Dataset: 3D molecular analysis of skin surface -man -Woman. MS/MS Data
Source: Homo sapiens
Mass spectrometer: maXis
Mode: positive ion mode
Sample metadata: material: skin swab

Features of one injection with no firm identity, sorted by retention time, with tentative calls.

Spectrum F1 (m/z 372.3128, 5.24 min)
185.050 7
192.785 9
227.134 9
235.732 9
253.002 8
253.215 25 C16H29O2+ loss of C5H13NO2
254.229 8
268.264 100 C17H34NO+ loss of C4H8O3
269.179 8
269.266 41
270.264 8
325.719 8
356.209 7
372.309 95 C21H42NO4+ precursor
Assignment: Best ion formula, uncertain: C21H42NO4+.
Possible structures for C21H38O4 [M+NH4]+ (probability): CCCCCC(C)(O)CCC1CCC(=O)C1CCCCCCC(=O)O 22%; none of these 78%

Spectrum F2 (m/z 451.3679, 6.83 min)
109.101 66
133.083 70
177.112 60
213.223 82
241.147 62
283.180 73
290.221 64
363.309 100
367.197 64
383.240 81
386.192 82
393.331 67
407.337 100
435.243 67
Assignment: Best ion formula, uncertain: C24H51O7+. A better scan would help confirm this. Some main peaks are unassigned, so the spectrum may be mixed.

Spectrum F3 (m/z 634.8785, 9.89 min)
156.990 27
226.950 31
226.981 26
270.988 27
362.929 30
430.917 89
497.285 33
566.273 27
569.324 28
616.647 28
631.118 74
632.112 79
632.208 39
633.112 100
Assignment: Likely inorganic or metal-containing ion. A better scan would help confirm this.
